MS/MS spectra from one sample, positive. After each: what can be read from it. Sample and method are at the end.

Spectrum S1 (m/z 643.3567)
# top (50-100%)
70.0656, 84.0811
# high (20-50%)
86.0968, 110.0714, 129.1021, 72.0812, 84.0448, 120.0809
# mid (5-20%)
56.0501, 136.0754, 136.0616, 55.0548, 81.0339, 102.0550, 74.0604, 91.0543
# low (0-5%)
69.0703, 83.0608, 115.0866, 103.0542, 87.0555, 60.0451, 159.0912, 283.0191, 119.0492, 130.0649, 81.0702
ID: Small ions: 120.0809 C8H10N+, 110.0714 C5H8N3+, 102.0550 C4H8NO2+, 91.0543 C7H7+, 86.0968 C5H12N+, 84.0811 C5H10N+, 84.0448 C4H6NO+, 81.0339 C5H5O+, 74.0604 C3H8NO+, 72.0812 C4H10N+, 70.0656 C4H8N+, 56.0501 C3H6N+, 55.0548 C4H7+. No formula scored well. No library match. RT 6.0 min.

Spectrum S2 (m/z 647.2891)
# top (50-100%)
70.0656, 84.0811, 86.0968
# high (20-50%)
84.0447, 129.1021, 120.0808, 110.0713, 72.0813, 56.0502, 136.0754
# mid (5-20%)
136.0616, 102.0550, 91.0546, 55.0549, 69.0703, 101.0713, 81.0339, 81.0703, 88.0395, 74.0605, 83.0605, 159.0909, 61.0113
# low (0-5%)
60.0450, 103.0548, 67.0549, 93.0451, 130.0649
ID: Small ions: 120.0808 C8H10N+, 110.0713 C5H8N3+, 102.0550 C4H8NO2+, 101.0713 C4H9N2O+, 91.0546 C7H7+, 88.0395 C3H6NO2+, 86.0968 C5H12N+, 84.0811 C5H10N+, 84.0447 C4H6NO+, 83.0605 C4H7N2+, 81.0703 C6H9+, 81.0339 C5H5O+, 74.0605 C3H8NO+, 72.0813 C4H10N+, 70.0656 C4H8N+, 69.0703 C5H9+, 56.0502 C3H6N+, 55.0549 C4H7+. No formula scored well. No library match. RT 6.0 min.

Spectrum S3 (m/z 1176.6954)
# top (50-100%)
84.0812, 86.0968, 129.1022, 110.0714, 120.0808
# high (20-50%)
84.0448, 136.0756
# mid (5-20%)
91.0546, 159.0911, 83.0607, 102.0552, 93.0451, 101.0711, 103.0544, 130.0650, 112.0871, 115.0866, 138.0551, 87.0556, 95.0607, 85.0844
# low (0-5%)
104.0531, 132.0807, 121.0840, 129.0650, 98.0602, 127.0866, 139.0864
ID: Small ions: 138.0551 C7H8NO2+, 136.0756 C8H10NO+, 130.0650 C9H8N+, 129.1022 C6H13N2O+, 120.0808 C8H10N+, 115.0866 C5H11N2O+, 112.0871 C5H10N3+, 110.0714 C5H8N3+, 103.0544 C8H7+, 102.0552 C4H8NO2+, 101.0711 C4H9N2O+, 95.0607 C5H7N2+, 93.0451 C5H5N2+, 91.0546 C7H7+, 87.0556 C3H7N2O+, 86.0968 C5H12N+, 84.0812 C5H10N+, 84.0448 C4H6NO+, 83.0607 C4H7N2+. No formula scored well. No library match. RT 6.0 min.

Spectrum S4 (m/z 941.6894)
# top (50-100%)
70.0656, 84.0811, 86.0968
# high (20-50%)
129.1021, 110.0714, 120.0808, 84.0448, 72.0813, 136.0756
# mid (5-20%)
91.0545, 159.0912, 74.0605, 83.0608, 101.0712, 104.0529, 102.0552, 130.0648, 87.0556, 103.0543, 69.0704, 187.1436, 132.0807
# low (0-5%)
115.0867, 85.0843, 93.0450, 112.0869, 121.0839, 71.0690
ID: Small ions: 136.0756 C8H10NO+, 132.0807 C9H10N+, 130.0648 C9H8N+, 120.0808 C8H10N+, 110.0714 C5H8N3+, 103.0543 C8H7+, 102.0552 C4H8NO2+, 101.0712 C4H9N2O+, 91.0545 C7H7+, 87.0556 C3H7N2O+, 86.0968 C5H12N+, 84.0811 C5H10N+, 84.0448 C4H6NO+, 83.0608 C4H7N2+, 74.0605 C3H8NO+, 72.0813 C4H10N+, 70.0656 C4H8N+, 69.0704 C5H9+. No formula scored well. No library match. RT 6.0 min.

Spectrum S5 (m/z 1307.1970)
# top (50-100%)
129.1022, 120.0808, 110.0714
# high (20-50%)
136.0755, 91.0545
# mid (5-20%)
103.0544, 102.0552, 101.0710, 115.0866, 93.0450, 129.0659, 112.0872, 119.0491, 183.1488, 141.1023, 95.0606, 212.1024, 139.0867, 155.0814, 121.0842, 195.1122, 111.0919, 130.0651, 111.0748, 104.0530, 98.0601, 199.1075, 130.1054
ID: Small ions: 141.1023 C7H13N2O+, 139.0867 C7H11N2O+, 130.0651 C9H8N+, 129.1022 C6H13N2O+, 129.0659 C5H9N2O2+, 120.0808 C8H10N+, 115.0866 C5H11N2O+, 112.0872 C5H10N3+, 111.0919 C6H11N2+, 110.0714 C5H8N3+, 103.0544 C8H7+, 102.0552 C4H8NO2+, 101.0710 C4H9N2O+, 98.0601 C5H8NO+, 95.0606 C5H7N2+, 93.0450 C5H5N2+, 91.0545 C7H7+. No formula scored well. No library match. RT 6.0 min.

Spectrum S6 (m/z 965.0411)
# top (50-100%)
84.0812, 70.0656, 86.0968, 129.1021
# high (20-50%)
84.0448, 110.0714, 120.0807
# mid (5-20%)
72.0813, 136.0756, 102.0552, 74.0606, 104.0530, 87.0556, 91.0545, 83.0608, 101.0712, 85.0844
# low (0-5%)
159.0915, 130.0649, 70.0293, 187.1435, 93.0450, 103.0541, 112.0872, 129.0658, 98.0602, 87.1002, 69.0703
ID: Small ions: 129.1021 C6H13N2O+, 120.0807 C8H10N+, 110.0714 C5H8N3+, 102.0552 C4H8NO2+, 101.0712 C4H9N2O+, 91.0545 C7H7+, 87.0556 C3H7N2O+, 86.0968 C5H12N+, 84.0812 C5H10N+, 84.0448 C4H6NO+, 83.0608 C4H7N2+, 74.0606 C3H8NO+, 72.0813 C4H10N+, 70.0656 C4H8N+. No formula scored well. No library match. RT 6.0 min.

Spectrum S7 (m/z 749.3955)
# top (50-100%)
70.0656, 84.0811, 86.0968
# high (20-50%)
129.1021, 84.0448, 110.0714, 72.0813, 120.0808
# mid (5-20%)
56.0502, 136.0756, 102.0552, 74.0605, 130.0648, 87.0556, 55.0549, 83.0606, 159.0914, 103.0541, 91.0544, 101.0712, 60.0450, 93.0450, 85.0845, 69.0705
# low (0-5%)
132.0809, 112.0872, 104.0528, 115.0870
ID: Small ions: 159.0914 C10H11N2+, 136.0756 C8H10NO+, 130.0648 C9H8N+, 120.0808 C8H10N+, 110.0714 C5H8N3+, 103.0541 C8H7+, 102.0552 C4H8NO2+, 101.0712 C4H9N2O+, 93.0450 C5H5N2+, 91.0544 C7H7+, 87.0556 C3H7N2O+, 86.0968 C5H12N+, 84.0811 C5H10N+, 84.0448 C4H6NO+, 83.0606 C4H7N2+, 74.0605 C3H8NO+, 72.0813 C4H10N+, 70.0656 C4H8N+, 69.0705 C5H9+, 60.0450 C2H6NO+, 56.0502 C3H6N+, 55.0549 C4H7+. No formula scored well. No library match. RT 6.1 min.

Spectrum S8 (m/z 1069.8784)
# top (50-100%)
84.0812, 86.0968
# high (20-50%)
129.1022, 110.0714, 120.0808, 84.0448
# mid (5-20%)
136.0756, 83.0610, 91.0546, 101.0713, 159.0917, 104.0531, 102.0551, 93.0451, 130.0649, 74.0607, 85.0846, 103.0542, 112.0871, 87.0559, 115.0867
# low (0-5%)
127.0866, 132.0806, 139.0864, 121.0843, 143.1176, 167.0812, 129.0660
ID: Small ions: 159.0917 C10H11N2+, 136.0756 C8H10NO+, 130.0649 C9H8N+, 129.1022 C6H13N2O+, 120.0808 C8H10N+, 115.0867 C5H11N2O+, 112.0871 C5H10N3+, 110.0714 C5H8N3+, 103.0542 C8H7+, 102.0551 C4H8NO2+, 101.0713 C4H9N2O+, 93.0451 C5H5N2+, 91.0546 C7H7+, 87.0559 C3H7N2O+, 86.0968 C5H12N+, 84.0812 C5H10N+, 84.0448 C4H6NO+, 83.0610 C4H7N2+, 74.0607 C3H8NO+. No formula scored well. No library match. RT 6.1 min.

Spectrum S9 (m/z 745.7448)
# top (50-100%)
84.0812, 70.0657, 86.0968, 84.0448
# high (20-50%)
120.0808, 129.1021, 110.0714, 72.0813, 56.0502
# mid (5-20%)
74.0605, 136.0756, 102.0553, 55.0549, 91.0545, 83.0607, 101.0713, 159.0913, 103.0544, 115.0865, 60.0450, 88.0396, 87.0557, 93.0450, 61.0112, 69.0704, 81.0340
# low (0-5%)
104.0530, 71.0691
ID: Small ions: 159.0913 C10H11N2+, 136.0756 C8H10NO+, 120.0808 C8H10N+, 115.0865 C5H11N2O+, 110.0714 C5H8N3+, 103.0544 C8H7+, 102.0553 C4H8NO2+, 101.0713 C4H9N2O+, 93.0450 C5H5N2+, 91.0545 C7H7+, 88.0396 C3H6NO2+, 87.0557 C3H7N2O+, 86.0968 C5H12N+, 84.0812 C5H10N+, 84.0448 C4H6NO+, 83.0607 C4H7N2+, 81.0340 C5H5O+, 74.0605 C3H8NO+, 72.0813 C4H10N+, 70.0657 C4H8N+, 69.0704 C5H9+, 60.0450 C2H6NO+, 56.0502 C3H6N+, 55.0549 C4H7+. No formula scored well. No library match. RT 6.1 min.

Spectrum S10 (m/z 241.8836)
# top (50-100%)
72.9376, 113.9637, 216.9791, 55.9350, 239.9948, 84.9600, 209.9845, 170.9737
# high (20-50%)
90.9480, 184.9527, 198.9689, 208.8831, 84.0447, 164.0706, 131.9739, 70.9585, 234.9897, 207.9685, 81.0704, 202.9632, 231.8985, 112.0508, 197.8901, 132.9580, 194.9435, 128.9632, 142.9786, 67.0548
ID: Likely inorganic or metal-containing ion. Estimated probability 0.65. RT 6.3 min.

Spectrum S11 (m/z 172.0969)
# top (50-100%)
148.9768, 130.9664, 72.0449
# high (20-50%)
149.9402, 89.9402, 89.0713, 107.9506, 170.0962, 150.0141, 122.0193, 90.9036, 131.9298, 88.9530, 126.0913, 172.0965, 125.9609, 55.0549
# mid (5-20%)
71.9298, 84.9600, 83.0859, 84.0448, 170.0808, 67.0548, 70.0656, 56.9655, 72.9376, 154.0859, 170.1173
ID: Best ion formula, uncertain: C8H14NO3+. The call may need more than this one scan. Much of the strong signal is not assigned to this ion. RT 7.5 min.

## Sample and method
Instrument: Q Exactive Plus
Sample: method: C8 column, positive mode, Q Exactive Plus; run type: blank
Title: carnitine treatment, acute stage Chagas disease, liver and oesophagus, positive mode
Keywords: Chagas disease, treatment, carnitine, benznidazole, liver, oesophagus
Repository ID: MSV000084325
